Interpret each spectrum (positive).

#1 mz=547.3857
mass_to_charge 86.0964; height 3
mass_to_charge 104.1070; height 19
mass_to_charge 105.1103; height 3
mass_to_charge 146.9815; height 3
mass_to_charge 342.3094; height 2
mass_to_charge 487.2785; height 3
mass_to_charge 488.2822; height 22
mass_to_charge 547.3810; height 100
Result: Small ions: 104.1070 C5H14NO+, 86.0964 C5H12N+. Retention time: 916 s.

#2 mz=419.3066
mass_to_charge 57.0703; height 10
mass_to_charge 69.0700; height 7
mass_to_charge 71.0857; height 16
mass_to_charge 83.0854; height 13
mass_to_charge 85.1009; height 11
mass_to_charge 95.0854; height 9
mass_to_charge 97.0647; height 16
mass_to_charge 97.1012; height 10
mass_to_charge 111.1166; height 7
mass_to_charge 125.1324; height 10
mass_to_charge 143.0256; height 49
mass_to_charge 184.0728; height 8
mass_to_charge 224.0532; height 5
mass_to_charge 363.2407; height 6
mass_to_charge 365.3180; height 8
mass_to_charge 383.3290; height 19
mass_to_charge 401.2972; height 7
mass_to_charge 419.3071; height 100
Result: C27H44ClO+; most likely C27H43ClO as [M+H]+. No structure assigned. (p = 0.73). Retention time: 1078 s.
Possible structures for C27H43ClO [M+H]+ (probability): CC(C)CCCC(C)C1CCC2C3CC(Cl)C4=CC(=O)CCC4(C)C3CCC12C 0.33 | not listed 0.67
Peak formulas, by exact mass: m/z 419.3071 precursor | m/z 401.2972 C27H42Cl+ (H2O lost) | m/z 383.3290 C27H43O+ (HCl lost) | m/z 143.0256 C7H8ClO+ | m/z 125.1324 C9H17+ | m/z 111.1166 C8H15+ | m/z 97.1012 C7H13+ | m/z 97.0647 C6H9O+ | m/z 95.0854 C7H11+ | m/z 85.1009 C6H13+ | m/z 83.0854 C6H11+ | m/z 71.0857 C5H11+ | m/z 69.0700 C5H9+ | m/z 57.0703 C4H9+

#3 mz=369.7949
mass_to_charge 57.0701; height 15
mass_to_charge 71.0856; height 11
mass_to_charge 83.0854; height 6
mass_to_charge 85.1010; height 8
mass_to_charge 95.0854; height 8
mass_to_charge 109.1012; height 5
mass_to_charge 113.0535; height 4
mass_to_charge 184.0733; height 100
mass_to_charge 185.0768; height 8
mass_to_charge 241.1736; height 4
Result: Small ions: 109.1012 C8H13+, 95.0854 C7H11+, 85.1010 C6H13+, 83.0854 C6H11+, 71.0856 C5H11+, 57.0701 C4H9+. Retention time: 914 s.

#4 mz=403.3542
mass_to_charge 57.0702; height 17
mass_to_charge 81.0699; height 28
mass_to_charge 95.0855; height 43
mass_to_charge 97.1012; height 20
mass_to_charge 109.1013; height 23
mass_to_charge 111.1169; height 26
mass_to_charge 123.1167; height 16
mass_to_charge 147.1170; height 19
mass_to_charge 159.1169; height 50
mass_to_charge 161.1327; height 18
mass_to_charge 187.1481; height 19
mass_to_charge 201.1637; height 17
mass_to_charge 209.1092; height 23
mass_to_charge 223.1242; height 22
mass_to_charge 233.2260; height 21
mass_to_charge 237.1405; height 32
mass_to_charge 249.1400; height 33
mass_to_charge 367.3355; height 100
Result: Small ions: 161.1327 C12H17+, 159.1169 C12H15+, 147.1170 C11H15+, 123.1167 C9H15+, 111.1169 C8H15+, 109.1013 C8H13+, 97.1012 C7H13+, 95.0855 C7H11+, 81.0699 C6H9+, 57.0702 C4H9+. Retention time: 1031 s.

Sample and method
Source: Homo sapiens
This injection: method: LC-MS/MS positive, data-dependent MS2 setting IE0; material: saliva
Dataset: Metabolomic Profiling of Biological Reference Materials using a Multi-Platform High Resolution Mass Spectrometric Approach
